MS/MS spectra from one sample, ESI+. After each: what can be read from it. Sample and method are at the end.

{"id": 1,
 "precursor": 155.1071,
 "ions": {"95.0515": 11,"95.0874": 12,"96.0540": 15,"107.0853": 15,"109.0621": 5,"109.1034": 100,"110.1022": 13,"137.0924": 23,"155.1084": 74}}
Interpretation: The ion is C9H15O2+. This scan alone may not settle the call. Eluted at 263 s.

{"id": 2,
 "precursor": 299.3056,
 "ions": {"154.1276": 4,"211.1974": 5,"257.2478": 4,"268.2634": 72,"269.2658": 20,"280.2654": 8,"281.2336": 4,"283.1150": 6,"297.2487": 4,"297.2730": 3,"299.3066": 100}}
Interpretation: C18H39N2O+; most likely C18H38N2O as [M+H]+. No structure assigned. This scan alone may not settle the call. (p = 0.92). Eluted at 314 s.
Ranked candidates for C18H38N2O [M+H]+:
  N-[3-(methylamino)propyl]tetradecanamide, CCCCCCCCCCCCCC(=O)NCCCNC 20%
  something else 80%
Fragment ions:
  m/z 268.2634 C17H34NO+
  m/z 299.3066 C18H39N2O+ precursor

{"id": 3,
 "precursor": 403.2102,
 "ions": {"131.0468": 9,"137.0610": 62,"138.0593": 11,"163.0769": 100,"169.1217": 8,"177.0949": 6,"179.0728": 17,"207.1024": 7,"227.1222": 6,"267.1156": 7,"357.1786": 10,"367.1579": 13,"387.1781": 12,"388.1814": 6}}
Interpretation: C23H31O6+; most likely C23H30O6 as [M+H]+. No structure assigned. This scan alone may not settle the call. (p = 0.77). Eluted at 287 s.
Ranked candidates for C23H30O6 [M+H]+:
  CCOC(CCc1ccc(O)c(OC)c1)CC(=O)CCc1ccc(O)c(OC)c1 (in silico) 14%
  something else 86%
Fragment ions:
  m/z 137.0610 C8H9O2+
  m/z 163.0769 C10H11O2+
  m/z 169.1217 C10H17O2+
  m/z 207.1024 C12H15O3+
  m/z 387.1781 C22H27O6+

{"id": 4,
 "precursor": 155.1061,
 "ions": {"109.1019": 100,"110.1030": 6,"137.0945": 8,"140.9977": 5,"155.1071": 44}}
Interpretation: C9H15O2+; most likely C9H14O2 as [M+H]+. No structure assigned. (p = 0.83). Eluted at 264 s.
Fragment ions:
  m/z 109.1019 C8H13+
  m/z 155.1071 C9H15O2+ precursor

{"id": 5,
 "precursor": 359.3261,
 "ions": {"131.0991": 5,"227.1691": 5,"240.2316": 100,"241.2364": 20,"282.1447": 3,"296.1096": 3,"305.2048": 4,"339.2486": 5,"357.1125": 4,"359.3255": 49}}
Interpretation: Best ion formula, uncertain: C20H43N2O3+. This scan alone may not settle the call. (p = 0.79). Eluted at 275 s.
Fragment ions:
  m/z 240.2316 C15H30NO+
  m/z 359.3255 C20H43N2O3+ precursor

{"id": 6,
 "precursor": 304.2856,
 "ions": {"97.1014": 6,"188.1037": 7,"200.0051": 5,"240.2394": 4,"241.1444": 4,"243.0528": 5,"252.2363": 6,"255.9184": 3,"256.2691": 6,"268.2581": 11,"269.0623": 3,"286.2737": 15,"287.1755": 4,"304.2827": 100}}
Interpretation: Best ion formula, uncertain: C17H38NO3+. This scan alone may not settle the call. Eluted at 303 s.

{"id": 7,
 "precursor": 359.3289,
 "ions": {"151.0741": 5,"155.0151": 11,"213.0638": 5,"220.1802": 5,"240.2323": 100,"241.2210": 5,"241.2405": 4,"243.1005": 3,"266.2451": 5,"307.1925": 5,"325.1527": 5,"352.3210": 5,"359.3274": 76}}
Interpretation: [M]+ of C20H43N2O3; a weak lead is CCCCCCCCCCCC(=O)NCCC[N+](C)(C)CC(O)CO or something close to it. Likely class: Fatty Acyls. This scan alone may not settle the call. (p = 0.64). Eluted at 275 s.
Ranked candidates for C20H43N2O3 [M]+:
  CCCCCCCCCCCC(=O)NCCC[N+](C)(C)CC(O)CO 64%
  something else 36%
Fragment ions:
  m/z 240.2323 C15H30NO+
  m/z 359.3274 C20H43N2O3+ precursor

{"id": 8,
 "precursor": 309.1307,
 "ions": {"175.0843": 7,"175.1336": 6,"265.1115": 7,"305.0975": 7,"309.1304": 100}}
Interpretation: Best ion formula, uncertain: C14H22NaO6+. This ion alone may not settle the call. Eluted at 279 s.

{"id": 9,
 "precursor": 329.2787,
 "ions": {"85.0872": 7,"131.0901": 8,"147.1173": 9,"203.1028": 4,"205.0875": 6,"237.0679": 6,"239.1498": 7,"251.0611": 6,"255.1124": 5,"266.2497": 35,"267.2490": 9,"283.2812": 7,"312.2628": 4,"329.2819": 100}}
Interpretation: The ion is C18H37N2O3+. This scan alone may not settle the call. Eluted at 280 s.

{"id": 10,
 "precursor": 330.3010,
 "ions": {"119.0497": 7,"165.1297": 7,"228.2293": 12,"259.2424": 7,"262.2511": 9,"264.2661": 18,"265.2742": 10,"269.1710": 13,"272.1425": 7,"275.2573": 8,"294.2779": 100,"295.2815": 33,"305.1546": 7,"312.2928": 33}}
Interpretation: The ion is C19H40NO3+. This scan alone may not settle the call. (p = 0.94). Eluted at 309 s.
Fragment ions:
  m/z 259.2424 C19H31+
  m/z 275.2573 C16H35O3+
  m/z 294.2779 C19H36NO+
  m/z 312.2928 C19H38NO2+

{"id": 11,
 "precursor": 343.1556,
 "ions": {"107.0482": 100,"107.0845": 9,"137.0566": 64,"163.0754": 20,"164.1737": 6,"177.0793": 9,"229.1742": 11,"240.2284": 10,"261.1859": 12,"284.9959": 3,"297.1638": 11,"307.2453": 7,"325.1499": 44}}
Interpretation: Best ion formula, uncertain: C20H23O5+. This scan alone may not settle the call. Eluted at 293 s.

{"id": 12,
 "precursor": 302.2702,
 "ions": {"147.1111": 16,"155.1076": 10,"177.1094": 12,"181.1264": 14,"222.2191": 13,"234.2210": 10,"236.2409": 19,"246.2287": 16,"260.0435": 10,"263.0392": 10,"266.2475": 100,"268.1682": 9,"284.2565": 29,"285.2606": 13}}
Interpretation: Best ion formula, uncertain: C17H36NO3+. Eluted at 278 s.

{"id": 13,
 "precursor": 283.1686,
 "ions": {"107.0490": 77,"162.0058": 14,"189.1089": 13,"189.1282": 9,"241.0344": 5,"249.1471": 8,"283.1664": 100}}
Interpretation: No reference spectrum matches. Ranked ion formulas (unconfirmed): C19H23O2+ (score 0.67, explains 48%). If right, neutral C19H22O2, [M+H]+. Under C19H23O2+: fragment formulas: 189.1282 C13H17O+, 107.0490 C7H7O+. Eluted at 267 s.

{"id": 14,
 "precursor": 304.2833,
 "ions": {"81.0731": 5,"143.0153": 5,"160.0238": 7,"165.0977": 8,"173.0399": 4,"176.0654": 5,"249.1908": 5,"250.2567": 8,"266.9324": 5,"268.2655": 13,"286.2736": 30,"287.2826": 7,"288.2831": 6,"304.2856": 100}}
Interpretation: Best ion formula, uncertain: C17H38NO3+. Eluted at 305 s.

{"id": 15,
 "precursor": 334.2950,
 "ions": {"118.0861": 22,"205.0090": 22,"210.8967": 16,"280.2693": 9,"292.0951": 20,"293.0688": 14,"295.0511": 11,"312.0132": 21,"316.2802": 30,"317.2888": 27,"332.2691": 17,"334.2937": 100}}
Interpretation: Best ion formula, uncertain: C18H40NO4+. This scan alone may not settle the call. Eluted at 302 s.

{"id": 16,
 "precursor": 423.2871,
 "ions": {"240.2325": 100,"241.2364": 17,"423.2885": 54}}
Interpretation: Likely CCCCCCCCCCCC(=O)NCCC[N+](C)(C)CC(O)CS(=O)(=O)[O-] or a close isomer (C20H42N2O5S, [M+H]+). (p = 0.77). Eluted at 283 s.
Ranked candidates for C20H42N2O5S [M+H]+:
  CCCCCCCCCCCC(=O)NCCC[N+](C)(C)CC(O)CS(=O)(=O)[O-] 77%
  something else 23%
Fragment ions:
  m/z 240.2325 C15H30NO+
  m/z 423.2885 C20H43N2O5S+ precursor

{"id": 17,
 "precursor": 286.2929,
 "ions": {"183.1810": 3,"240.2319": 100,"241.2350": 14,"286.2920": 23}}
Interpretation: C17H37N2O+; most likely C17H36N2O as [M+H]+. No structure assigned. The selected precursor is its M+1 isotope peak. (p = 0.82). Eluted at 285 s.

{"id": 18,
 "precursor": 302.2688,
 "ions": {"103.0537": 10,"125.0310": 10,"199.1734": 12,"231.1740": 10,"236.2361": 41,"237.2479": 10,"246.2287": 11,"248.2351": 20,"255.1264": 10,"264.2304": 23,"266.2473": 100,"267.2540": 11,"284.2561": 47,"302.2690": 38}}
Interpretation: Best ion formula, uncertain: C17H36NO3+. This scan alone may not settle the call. Eluted at 279 s.

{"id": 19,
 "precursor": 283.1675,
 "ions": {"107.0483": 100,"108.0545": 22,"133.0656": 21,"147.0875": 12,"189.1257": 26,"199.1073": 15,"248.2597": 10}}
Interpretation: C19H23O2+; most likely C19H22O2 as [M+H]+. No structure assigned. This scan alone may not settle the call. (p = 0.74). Eluted at 268 s.
Fragment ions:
  m/z 107.0483 C7H7O+
  m/z 133.0656 C9H9O+

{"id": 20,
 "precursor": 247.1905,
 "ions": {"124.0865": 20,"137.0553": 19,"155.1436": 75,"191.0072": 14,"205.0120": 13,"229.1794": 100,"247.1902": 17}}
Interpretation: Lipid MG 10:0 (C13H26O4, [M+H]+); chains and positions are not fixed. This scan alone may not settle the call. (p = 0.92). Eluted at 306 s.
Fragment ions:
  m/z 155.1436 C10H19O+
  m/z 229.1794 C13H25O3+
  m/z 247.1902 C13H27O4+ precursor

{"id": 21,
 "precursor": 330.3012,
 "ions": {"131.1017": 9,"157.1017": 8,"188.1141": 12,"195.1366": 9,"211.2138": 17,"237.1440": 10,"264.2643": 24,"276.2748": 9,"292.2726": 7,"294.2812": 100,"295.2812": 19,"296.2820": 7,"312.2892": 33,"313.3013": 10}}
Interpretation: C19H40NO3+; most likely C19H39NO3 as [M+H]+. No structure assigned. (p = 0.70). Eluted at 310 s.
Ranked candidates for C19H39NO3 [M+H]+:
  3,4-dihydroxy-N-pentadecylbutanamide, CCCCCCCCCCCCCCCNC(=O)CC(O)CO 6%
  CCCCCCCCCCCCCCC(O)CC(=O)NCCO (in silico) 5%
  Penaresidin B, CC(C)CC(O)CCCCCCCCCCC1NC(CO)C1O 4%
  something else 85%
Fragment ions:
  m/z 294.2812 C19H36NO+
  m/z 312.2892 C19H38NO2+

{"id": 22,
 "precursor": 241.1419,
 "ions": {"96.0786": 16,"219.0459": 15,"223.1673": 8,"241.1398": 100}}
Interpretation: The ion is C11H22NaO4+. This ion alone may not settle the call. Eluted at 260 s.

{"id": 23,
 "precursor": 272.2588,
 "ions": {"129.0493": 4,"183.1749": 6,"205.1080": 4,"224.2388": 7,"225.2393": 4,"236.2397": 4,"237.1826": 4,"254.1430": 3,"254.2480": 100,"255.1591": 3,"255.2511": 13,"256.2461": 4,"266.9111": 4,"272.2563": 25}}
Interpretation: The ion is C16H34NO2+. This scan alone may not settle the call. (p = 0.96). Eluted at 298 s.
Ranked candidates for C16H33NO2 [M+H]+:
  3-dehydrohexadecasphinganine, CCCCCCCCCCCCCC(=O)C(N)CO 18%
  N-decyl-5-hydroxyhexanamide, CCCCCCCCCCNC(=O)CCCC(C)O 8%
  something else 74%
Fragment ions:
  m/z 183.1749 C12H23O+
  m/z 224.2388 C15H30N+
  m/z 254.2480 C16H32NO+
  m/z 272.2563 C16H34NO2+ precursor

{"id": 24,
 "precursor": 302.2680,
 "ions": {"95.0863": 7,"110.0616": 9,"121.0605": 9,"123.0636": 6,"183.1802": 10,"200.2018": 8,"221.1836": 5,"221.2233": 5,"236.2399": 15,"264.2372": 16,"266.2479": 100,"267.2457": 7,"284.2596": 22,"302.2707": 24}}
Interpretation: The ion is C17H36NO3+. This scan alone may not settle the call. (p = 0.90). Eluted at 280 s.
Ranked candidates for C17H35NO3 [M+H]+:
  2-(1-hydroxytridecyl)pyrrolidine-3,4-diol, CCCCCCCCCCCCC(O)C1NCC(O)C1O 8%
  2-dodecyl-5-(hydroxymethyl)pyrrolidine-3,4-diol, CCCCCCCCCCCCC1NC(CO)C(O)C1O 5%
  something else 87%
Fragment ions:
  m/z 95.0863 C7H11+
  m/z 200.2018 C12H26NO+
  m/z 266.2479 C17H32NO+
  m/z 284.2596 C17H34NO2+
  m/z 302.2707 C17H36NO3+ precursor

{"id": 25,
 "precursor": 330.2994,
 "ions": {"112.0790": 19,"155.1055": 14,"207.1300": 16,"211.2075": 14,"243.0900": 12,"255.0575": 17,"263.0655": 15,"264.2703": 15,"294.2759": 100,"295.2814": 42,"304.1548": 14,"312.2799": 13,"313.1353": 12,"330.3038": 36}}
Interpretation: Best ion formula, uncertain: C19H40NO3+. Eluted at 309 s.

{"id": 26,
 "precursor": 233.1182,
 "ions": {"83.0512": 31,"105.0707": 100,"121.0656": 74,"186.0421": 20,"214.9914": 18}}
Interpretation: Best ion formula, uncertain: C14H17O3+. (p = 0.80). Eluted at 282 s.
Fragment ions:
  m/z 105.0707 C8H9+
  m/z 121.0656 C8H9O+

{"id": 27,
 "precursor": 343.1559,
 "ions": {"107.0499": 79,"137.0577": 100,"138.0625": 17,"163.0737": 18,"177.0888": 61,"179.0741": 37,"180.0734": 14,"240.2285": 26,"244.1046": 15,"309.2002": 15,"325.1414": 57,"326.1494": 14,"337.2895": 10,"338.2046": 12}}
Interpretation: Best ion formula, uncertain: C20H23O5+. Some main peaks are unassigned, so the spectrum may be mixed. Eluted at 293 s.

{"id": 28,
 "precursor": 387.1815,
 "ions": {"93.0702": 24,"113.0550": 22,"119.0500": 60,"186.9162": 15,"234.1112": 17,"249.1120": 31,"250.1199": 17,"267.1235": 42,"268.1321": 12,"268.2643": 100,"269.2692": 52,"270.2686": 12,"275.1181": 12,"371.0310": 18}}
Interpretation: Best ion formula, uncertain: C22H27O6+. This scan alone may not settle the call. Eluted at 306 s.

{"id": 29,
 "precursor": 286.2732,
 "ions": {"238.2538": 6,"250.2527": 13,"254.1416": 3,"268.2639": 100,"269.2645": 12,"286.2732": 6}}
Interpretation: C17H36NO2+; most likely C17H35NO2 as [M+H]+. No structure assigned. This scan alone may not settle the call. (p = 0.90). Eluted at 313 s.
Fragment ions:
  m/z 238.2538 C16H32N+
  m/z 250.2527 C17H32N+
  m/z 268.2639 C17H34NO+
  m/z 286.2732 C17H36NO2+ precursor

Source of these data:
Source: Homo sapiens
MS platform: maXis
Preparation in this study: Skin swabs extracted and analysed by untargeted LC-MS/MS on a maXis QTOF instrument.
Material: skin swab
Clinical group: psoriasis
Title: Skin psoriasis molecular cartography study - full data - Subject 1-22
Tags: Skin, Psoriasis
Accession: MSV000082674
